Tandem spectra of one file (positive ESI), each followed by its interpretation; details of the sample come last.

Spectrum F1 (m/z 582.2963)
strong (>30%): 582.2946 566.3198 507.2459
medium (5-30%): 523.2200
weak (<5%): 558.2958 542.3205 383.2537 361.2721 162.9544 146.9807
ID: The ion is C28H50KNO7P+. Another ion of the same compound would help confirm this. RT = 1.2 min

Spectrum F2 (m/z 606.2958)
strong (>30%): 606.2954 [C30H50KNO7P+ precursor] 582.2925
medium (5-30%): 566.3211 [C30H49NO7P+ (HK lost)] 547.2210 [C27H41KO7P+ (C3H9N lost)] 523.2212 [C25H41KO7P+ (C5H9N lost)] 507.2467
weak (<5%): 558.2913 162.9541 104.1076 [C5H14NO+]
ID: The ion is C30H50KNO7P+. Likely class: Glycerophospholipids. Another ion of the same compound would help confirm this. RT = 1.2 min

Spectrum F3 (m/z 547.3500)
strong (>30%): 547.3487 [C27H52N2O7P+ precursor] 184.0737 [C5H15NO4P+]
medium (5-30%): 544.3395 526.3281 125.0003 [C2H6O4P+]
weak (<5%): 186.0779 185.0772
ID: Tentatively the lipid LPC 19:4 (C27H48NO7P, [M+NH4]+). RT = 1.2 min

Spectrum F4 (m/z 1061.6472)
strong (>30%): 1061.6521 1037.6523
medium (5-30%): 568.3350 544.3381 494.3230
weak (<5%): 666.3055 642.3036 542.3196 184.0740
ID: Tentative composition C52H100N2NaO14P2+. Another ion of the same compound would help confirm this. RT = 1.2 min

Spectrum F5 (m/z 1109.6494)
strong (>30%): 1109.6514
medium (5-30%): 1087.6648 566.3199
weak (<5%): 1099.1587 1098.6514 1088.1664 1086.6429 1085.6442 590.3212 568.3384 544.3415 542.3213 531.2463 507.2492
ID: The ion is C56H100N2NaO14P2+. Another ion of the same compound would help confirm this. RT = 1.2 min

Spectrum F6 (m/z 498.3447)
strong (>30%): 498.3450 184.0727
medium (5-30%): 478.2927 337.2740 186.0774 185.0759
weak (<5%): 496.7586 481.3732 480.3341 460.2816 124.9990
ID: Tentative composition C24H51NO7P+. What was isolated is the M+2 isotope of that ion. RT = 1.5 min

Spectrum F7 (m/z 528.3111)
strong (>30%): 528.3063 [C27H47NO7P+ precursor] 518.3200 459.2469 [C23H40O7P+ (C4H7N lost)] 387.2888 [C25H39O3+]
medium (5-30%): 313.2728 [C19H37O3+]
weak (<5%): 510.2975 415.2217 146.9808
ID: Tentative composition C27H47NO7P+. Likely class: Glycerophospholipids. RT = 1.6 min

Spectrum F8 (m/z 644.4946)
strong (>30%): 644.4945 [C32H70NO11+ precursor]
medium (5-30%): 600.4672 459.2798 [C20H43O11+] 415.2528 [C18H39O10+] 133.0853 [C6H13O3+]
weak (<5%): 642.4390 627.4691 [C32H67O11+ (NH3 lost)] 583.4437 518.3212 371.2275 [C16H35O9+] 265.1656 221.1380 [C10H21O5+] 177.1117 [C8H17O4+] 89.0602 [C4H9O2+]
ID: C32H70NO11+; most likely C32H66O11 as [M+NH4]+. No structure assigned. RT = 1.6 min.
Ranked candidates for C32H66O11 [M+NH4]+: CCCCCCCCCCCCOCCOCCOCCOCCOCCOCCOCCOCCOCCOCCO, p=0.49; something else, p=0.51

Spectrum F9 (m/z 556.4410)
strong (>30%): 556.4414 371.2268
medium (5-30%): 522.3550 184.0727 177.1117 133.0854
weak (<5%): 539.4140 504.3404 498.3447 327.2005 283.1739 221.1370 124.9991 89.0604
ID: Precursor loses NH3 to 539.4140. By mass alone: 89.0604 C4H9O2+. No formula scored well. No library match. RT = 1.6 min

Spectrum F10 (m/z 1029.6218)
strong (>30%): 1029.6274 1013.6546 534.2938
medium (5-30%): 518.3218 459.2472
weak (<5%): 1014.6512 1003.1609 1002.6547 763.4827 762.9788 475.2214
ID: Tentative composition C48H100KN2O14P2+. Another ion of the same compound would help confirm this. RT = 1.6 min

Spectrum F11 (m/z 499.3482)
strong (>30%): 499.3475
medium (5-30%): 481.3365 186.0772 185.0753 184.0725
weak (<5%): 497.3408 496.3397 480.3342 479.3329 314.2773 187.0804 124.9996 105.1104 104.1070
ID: Precursor loses H2O to 481.3365. By mass alone: 104.1070 C5H14NO+. Often a marker: 104.1070 (choline); isomers are possible. Tentative formulas, best first: C23H52N2O7P+ (score 0.24, explains 69%). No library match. RT = 1.7 min

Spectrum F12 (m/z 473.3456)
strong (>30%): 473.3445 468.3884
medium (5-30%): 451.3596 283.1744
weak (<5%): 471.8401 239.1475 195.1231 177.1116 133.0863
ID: Tentative composition C24H50NaO7+. RT = 1.7 min

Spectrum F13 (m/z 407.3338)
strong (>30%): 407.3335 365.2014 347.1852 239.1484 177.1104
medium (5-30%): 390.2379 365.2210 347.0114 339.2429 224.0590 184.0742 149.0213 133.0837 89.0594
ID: Tentative composition C22H47O6+. A better scan would help confirm this. RT = 1.8 min

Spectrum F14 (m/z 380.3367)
strong (>30%): 363.3098 [C20H43O5+ (NH3 lost)] 195.1223 [C8H19O5+]
medium (5-30%): 380.3379 [C20H46NO5+ precursor] 177.1114 133.0853 89.0599
weak (<5%): 151.0955
ID: [M+NH4]+ of C20H42O5; probably 3,6,9,12-Tetraoxatetracosan-1-ol, CCCCCCCCCCCCOCCOCCOCCOCCO or a near isomer. Likely class: Organooxygen compounds. RT = 1.8 min.
Ranked candidates for C20H42O5 [M+NH4]+: 3,6,9,12-Tetraoxatetracosan-1-ol, CCCCCCCCCCCCOCCOCCOCCOCCO, p=0.79; 2-[2-[2-[2-(3-methylundecoxy)ethoxy]ethoxy]ethoxy]ethanol, CCCCCCCCC(C)CCOCCOCCOCCOCCO, p=0.04; something else, p=0.17

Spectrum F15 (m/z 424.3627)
strong (>30%): 424.3631 [C22H50NO6+ precursor] 407.3362 [C22H47O6+ (NH3 lost)] 239.1487 [C10H23O6+] 133.0859
medium (5-30%): 380.3361 363.3102 [C20H43O5+ (C2H7NO lost)] 195.1225 [C8H19O5+] 177.1111 89.0603
weak (<5%): 151.0951
ID: [M+NH4]+ of C22H46O6; probably Laureth-5, CCCCCCCCCCCCOCCOCCOCCOCCOCCO or a near isomer. Likely class: Organooxygen compounds. RT = 1.8 min.
Ranked candidates for C22H46O6 [M+NH4]+: Laureth-5, CCCCCCCCCCCCOCCOCCOCCOCCOCCO, p=0.77; CCCCCCCCCCC(C)OCCOCCOCCOCCOCCO, p=0.04; something else, p=0.19

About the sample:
Organism: Mus musculus
Study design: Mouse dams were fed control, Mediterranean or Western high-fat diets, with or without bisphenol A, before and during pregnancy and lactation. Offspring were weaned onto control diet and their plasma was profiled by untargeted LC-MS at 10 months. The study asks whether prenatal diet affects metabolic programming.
Material: plasma
Time: 10 months
Treatment: maternal control diet plus BPA
Data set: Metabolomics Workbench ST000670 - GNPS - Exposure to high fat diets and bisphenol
